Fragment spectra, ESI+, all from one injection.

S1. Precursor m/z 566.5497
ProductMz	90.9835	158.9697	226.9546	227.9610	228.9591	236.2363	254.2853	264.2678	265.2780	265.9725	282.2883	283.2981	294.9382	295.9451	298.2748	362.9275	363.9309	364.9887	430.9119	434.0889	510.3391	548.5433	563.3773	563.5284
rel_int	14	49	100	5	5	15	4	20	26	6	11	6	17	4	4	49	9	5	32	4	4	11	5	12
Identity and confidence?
Tentative composition C36H72NO3+. Some main peaks are unassigned, so the spectrum may be mixed. Retention time: 10.4 min.

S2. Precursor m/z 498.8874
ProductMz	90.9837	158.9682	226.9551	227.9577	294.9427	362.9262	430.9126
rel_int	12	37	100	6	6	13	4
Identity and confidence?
Reads as inorganic or metal-containing ion. Retention time: 10.4 min.

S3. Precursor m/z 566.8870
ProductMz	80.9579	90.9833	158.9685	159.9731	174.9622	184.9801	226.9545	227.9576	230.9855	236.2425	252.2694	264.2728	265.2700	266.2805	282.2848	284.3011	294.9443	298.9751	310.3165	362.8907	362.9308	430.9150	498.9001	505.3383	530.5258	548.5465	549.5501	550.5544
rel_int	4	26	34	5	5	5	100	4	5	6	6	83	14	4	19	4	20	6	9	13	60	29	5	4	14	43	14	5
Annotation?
Reads as inorganic or metal-containing ion. A better scan would help confirm this. Retention time: 10.4 min.

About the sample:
Organism or sample type: Homo sapiens
Instrument: impact
Study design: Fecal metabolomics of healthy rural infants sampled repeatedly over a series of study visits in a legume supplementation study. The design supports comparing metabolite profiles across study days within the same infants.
Run details: method: C18 reverse phase, ESI positive, Maxis Impact HD; time: day 12; clinical group: healthy; material: feces; extract: ethanol-water (9:1)
Title: Malawi Legume Study
Tags: Stool, metabolomics
